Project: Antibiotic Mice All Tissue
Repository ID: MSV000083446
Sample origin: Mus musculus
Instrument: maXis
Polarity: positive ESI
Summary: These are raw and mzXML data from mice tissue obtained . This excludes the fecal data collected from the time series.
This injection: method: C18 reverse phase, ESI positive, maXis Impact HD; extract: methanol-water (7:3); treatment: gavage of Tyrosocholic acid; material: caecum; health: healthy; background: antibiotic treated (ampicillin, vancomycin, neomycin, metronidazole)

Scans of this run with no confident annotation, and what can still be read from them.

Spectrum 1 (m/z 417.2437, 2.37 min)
175.1198	999
417.2425	408	C17H33N6O6+ precursor
158.0919	267	C6H12N3O2+
173.1285	254	C8H17N2O2+
130.0999	244
156.1117	227
86.0986	171
155.1171	124	C8H15N2O+
187.1104	119	C13H15O+
271.1769	113	C12H23N4O3+
201.1239	95	C9H17N2O3+
129.1047	88
215.1414	82
102.0543	82	C4H8NO2+
115.0879	82
110.0696	81
84.0476	79
130.0475	77
183.1474	77
197.1265	77
138.0944	75
130.0738	72
Call: Likely formula C17H32N6O6 ([M+H]+, ion C17H33N6O6+). Class: Polypeptides.

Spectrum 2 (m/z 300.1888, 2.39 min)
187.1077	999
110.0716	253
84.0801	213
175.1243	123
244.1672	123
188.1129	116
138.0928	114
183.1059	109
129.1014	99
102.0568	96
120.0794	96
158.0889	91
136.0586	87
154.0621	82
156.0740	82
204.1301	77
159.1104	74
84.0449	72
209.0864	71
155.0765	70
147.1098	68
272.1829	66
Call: By mass alone: 84.0801 C5H10N+, 84.0449 C4H6NO+. Commonly read as 84.0801 (lysine or pipecolate immonium), though other structures fit. Formula: undetermined. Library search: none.

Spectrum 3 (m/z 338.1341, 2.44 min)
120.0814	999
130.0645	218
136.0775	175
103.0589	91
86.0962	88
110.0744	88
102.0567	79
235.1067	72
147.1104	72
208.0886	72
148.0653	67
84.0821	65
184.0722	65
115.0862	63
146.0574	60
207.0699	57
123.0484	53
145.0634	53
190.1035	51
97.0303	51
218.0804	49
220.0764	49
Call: By mass alone: 130.0645 C9H8N+, 120.0814 C8H10N+, 115.0862 C5H11N2O+, 86.0962 C5H12N+. Commonly read as 130.0645 (indole methylene), 120.0814 (phenylalanine immonium), though other structures fit. Formula: undetermined. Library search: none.

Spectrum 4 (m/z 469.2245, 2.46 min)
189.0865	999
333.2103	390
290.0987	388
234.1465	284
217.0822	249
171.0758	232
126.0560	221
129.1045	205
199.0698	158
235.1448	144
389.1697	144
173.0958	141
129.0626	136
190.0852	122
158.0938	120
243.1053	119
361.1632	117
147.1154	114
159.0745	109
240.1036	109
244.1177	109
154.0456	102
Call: Formula: undetermined. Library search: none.

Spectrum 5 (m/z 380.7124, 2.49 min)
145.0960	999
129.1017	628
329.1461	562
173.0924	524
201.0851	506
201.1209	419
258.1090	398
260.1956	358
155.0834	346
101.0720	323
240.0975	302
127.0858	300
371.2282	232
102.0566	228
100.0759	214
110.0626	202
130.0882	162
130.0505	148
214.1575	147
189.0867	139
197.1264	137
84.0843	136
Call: By mass alone: 145.0960 C6H13N2O2+. Formula: undetermined. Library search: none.

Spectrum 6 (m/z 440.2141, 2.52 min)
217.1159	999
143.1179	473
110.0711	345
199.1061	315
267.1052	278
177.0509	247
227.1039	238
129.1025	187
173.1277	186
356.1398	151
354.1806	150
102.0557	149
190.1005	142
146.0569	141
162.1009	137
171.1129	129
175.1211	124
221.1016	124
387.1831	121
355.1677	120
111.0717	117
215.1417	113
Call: By mass alone: 102.0557 C4H8NO2+. Formula: undetermined. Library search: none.

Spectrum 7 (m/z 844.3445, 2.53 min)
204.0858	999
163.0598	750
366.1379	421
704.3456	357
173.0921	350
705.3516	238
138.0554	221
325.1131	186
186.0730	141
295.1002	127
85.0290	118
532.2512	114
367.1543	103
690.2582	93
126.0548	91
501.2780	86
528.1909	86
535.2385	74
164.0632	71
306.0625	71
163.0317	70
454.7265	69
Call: By mass alone: 138.0554 C7H8NO2+, 85.0290 C4H5O2+. Formula: undetermined. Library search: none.

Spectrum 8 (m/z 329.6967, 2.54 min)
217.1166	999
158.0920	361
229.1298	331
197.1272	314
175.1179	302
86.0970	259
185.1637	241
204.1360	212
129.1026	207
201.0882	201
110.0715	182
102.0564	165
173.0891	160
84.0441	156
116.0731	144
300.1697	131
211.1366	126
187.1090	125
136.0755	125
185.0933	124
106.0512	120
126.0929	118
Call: By mass alone: 129.1026 C6H13N2O+, 86.0970 C5H12N+, 84.0441 C4H6NO+. Commonly read as 86.0970 (leucine or isoleucine immonium), 84.0441 (glutamate or glutamine fragment), though other structures fit. Formula: undetermined. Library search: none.

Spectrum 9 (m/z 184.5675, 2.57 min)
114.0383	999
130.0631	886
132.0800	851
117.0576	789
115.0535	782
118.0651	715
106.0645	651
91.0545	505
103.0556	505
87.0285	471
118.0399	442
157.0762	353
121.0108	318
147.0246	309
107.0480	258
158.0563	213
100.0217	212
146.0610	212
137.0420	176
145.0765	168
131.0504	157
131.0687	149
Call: Formula: undetermined. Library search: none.

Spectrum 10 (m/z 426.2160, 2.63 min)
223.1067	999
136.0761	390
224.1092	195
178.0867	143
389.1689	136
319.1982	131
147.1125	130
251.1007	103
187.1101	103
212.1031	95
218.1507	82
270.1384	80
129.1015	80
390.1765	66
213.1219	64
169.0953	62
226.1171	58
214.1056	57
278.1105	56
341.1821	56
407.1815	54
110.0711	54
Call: By mass alone: 136.0761 C8H10NO+. Commonly read as 136.0761 (tyrosine immonium), though other structures fit. Formula: undetermined. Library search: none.

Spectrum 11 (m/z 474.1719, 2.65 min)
345.1306	999	C15H17N6O4+
327.1191	484
346.1323	228
302.1242	164
284.1119	162
259.1169	117
132.0450	97	C8H6NO+
194.0633	73
328.1227	73
195.0716	37
244.1043	26
129.1008	23
303.1244	23
134.0611	22
347.1452	22
285.1037	21
242.0971	20
260.1193	20
216.1148	20
157.0953	19
187.1056	18
175.1202	17
Call: Likely Folinic acid, Nc1nc(=O)c2c([nH]1)NCC(CNc1ccc(C(=O)NC(CCC(=O)O)C(=O)O)cc1)N2C=O (C20H23N7O7, [M+H]+). Class: Carboxylic acids and derivatives.
Ranked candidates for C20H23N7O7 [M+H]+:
- Folinic acid, Nc1nc(=O)c2c([nH]1)NCC(CNc1ccc(C(=O)NC(CCC(=O)O)C(=O)O)cc1)N2C=O: 0.74
- CN1C(=O)c2nc(N)nc(=O)n2CC1CNc1ccc(C(=O)NC(CCC(=O)O)C(=O)O)cc1: 0.05
- 10-Formyltetrahydrofolate, Nc1nc2c(c(=O)[nH]1)NC(CN(C=O)c1ccc(C(=O)NC(CCC(=O)O)C(=O)O)cc1)CN2: 0.03
- not listed: 0.18

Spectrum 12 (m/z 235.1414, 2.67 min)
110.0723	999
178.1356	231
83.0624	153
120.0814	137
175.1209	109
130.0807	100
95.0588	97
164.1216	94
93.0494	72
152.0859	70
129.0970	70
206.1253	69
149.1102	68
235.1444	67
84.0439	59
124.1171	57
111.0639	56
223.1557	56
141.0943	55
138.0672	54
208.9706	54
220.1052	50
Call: Losses from the precursor: C2H4O2 to 175.1209. By mass alone: 84.0439 C4H6NO+. Formula: undetermined. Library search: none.

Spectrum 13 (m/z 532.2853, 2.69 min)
159.0911	999	C10H11N2+
204.1298	519
129.1040	281
162.0547	272	C9H8NO2+
175.1188	270	C6H15N4O2+
110.0717	190	C5H8N3+
390.2151	189
130.0638	168	C9H8N+
532.2823	160	C25H38N7O6+ precursor
216.1324	146
86.0993	143
227.1069	142	C15H15O2+
260.0891	141
132.0834	135
187.1087	129	C8H15N2O3+
147.1111	107
186.1232	105	C8H16N3O2+
530.3193	104
130.0883	97
198.0845	97
143.1155	93
130.1044	90
Call: [M+H]+ of C25H37N7O6; a weak lead is CC(N)C(=O)NC(C)C(=O)NC(Cc1c[nH]c2ccccc12)C(=O)NCC(=O)NC(CCCCN)C(=O)O or something close to it. A better scan would help confirm this.
Ranked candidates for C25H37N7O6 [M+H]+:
- CC(N)C(=O)NC(C)C(=O)NC(Cc1c[nH]c2ccccc12)C(=O)NCC(=O)NC(CCCCN)C(=O)O: 0.62
- not listed: 0.38

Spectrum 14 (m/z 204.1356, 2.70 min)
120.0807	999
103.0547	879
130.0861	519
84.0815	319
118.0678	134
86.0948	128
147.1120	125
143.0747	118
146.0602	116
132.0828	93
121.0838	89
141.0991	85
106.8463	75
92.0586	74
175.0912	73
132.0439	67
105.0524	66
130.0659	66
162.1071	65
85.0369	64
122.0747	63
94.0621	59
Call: Tentative composition C8H18N3O3+. This spectrum alone may not be enough to confirm it.

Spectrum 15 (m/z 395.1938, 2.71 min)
120.0802	999	C8H10N+
136.0752	214	C8H10NO+
216.1216	166	C10H18NO4+
129.1014	147	C6H13N2O+
130.0522	141	C8H6N2+•
98.0612	120
181.0755	120	C12H9N2+
203.1036	116	C8H15N2O4+
213.1249	109	C13H15N3+•
110.0717	107	C5H8N3+
141.0659	107	C6H9N2O2+
212.1353	102
157.0902	97
121.0871	92
102.0570	90
150.0971	88
265.1305	88
113.0671	88
139.0823	88
147.1155	88	C11H15+
182.1156	84
152.0956	84
Call: Likely formula C18H26N4O6 ([M+H]+, ion C18H27N4O6+). Class: Polypeptides. A better scan would help confirm this.
Ranked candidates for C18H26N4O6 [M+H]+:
- CC(NC(=O)C(Cc1ccccc1)NC(=O)C(NC(=O)CN)C(C)O)C(=O)O (in silico): 0.18
- not listed: 0.82

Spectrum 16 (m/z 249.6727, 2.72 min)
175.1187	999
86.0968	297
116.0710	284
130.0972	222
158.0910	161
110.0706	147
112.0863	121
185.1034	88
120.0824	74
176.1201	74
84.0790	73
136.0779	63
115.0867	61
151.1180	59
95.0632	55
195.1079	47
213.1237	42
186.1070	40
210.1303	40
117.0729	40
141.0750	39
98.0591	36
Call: Formula: undetermined. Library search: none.

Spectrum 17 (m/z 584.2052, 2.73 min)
325.1005	999
147.0573	616
231.0414	470
149.0744	244	C5H13N2OS+
326.0986	180
177.0338	170
254.0606	165
327.0961	160
199.0715	134	C8H11N2O4+
379.1021	126
454.1440	122
181.0475	120	C7H7N3O3+•
437.1518	113
209.0049	110
308.0769	98
566.2034	93
362.0885	83
222.0748	80	C11H12NO4+
307.0823	77
268.0781	75
436.1260	70
184.0946	67
Call: Tentative composition C21H38N5O10S2+.

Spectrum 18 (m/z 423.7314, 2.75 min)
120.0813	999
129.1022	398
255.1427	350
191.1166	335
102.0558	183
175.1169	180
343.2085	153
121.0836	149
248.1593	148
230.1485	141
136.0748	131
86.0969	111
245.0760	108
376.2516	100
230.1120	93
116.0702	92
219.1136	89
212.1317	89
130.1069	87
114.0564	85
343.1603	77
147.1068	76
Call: By mass alone: 120.0813 C8H10N+, 116.0702 C5H10NO2+, 102.0558 C4H8NO2+, 86.0969 C5H12N+. Commonly read as 120.0813 (phenylalanine immonium), though other structures fit. Formula: undetermined. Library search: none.

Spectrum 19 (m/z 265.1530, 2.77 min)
120.0795	999	C8H10N+
103.0543	408	C8H7+
121.0842	157
110.0742	84
93.0689	83	C7H9+
91.0562	78
159.0883	63
86.0982	61
104.0574	54
119.0509	46
122.0698	46
136.0785	45
156.0780	42
78.0352	36
217.1407	34
158.0905	32
158.0089	30
77.0383	29
141.1044	29
163.0914	29
123.0468	28
139.1269	28
Call: Likely formula C14H20N2O3 ([M+H]+, ion C14H21N2O3+). A better scan would help confirm this.
Ranked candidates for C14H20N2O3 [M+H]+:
- CC(C)NCC(=O)NC(Cc1ccccc1)C(=O)O: 0.07
- Valylphenylalanine, CC(C)C(N)C(=O)NC(Cc1ccccc1)C(=O)O: 0.05
- Phenylalanylvaline, CC(C)C(NC(=O)C(N)Cc1ccccc1)C(=O)O: 0.04
- not listed: 0.84

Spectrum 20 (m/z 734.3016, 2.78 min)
129.1027	999	C6H13N2O+
734.2995	746	C29H48N7O13S+ precursor
244.1289	652
362.1363	376
213.0923	306
226.1173	289	C10H16N3O3+
355.1559	262
373.1687	200
217.1190	197
130.1060	178
363.1370	174
470.2199	156
150.0771	149	C6H8N5+
265.0833	128
100.0737	118
490.2401	115
585.2554	112
209.0764	107
446.1895	102
204.0904	101	C6H14N5OS+
310.1770	101
410.1483	100
Call: Tentative composition C29H48N7O13S+.
Ranked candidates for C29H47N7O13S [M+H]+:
- CSCCC(NC(=O)C(CC(=O)O)NC(=O)C(CCC(=O)O)NC(=O)C(CCCCN)NC(=O)C(N)CC(=O)O)C(=O)N1CCCC1C(=O)O (in silico): 0.11
- not listed: 0.89

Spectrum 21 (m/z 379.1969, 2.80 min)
120.0815	999	C8H10N+
110.0727	186
103.0557	141
129.1040	98
237.1256	86
121.0886	84
84.0824	79
115.0865	72	C5H11N2O+
102.0555	63	C4H8NO2+
144.0837	59
155.0816	55	C7H11N2O2+
201.1182	53
183.1075	53	C4H15N4O4+
191.1127	51	C6H15N4O3+
136.0784	51
175.1177	50	C6H15N4O2+
226.1125	49
130.0858	48	C6H12NO2+
191.0827	42
166.0636	42	C12H8N+
189.0709	41	C15H9+
184.0708	39
Call: Tentative composition C18H27N4O5+.

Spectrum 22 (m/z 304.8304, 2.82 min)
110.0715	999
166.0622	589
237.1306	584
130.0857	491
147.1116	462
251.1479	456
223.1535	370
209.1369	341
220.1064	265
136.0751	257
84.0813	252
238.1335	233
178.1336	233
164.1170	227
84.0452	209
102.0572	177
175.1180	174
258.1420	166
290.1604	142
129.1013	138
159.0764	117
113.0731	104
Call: By mass alone: 84.0813 C5H10N+, 84.0452 C4H6NO+. Commonly read as 84.0813 (lysine or pipecolate immonium), 84.0452 (glutamate or glutamine fragment), though other structures fit. Formula: undetermined. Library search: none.
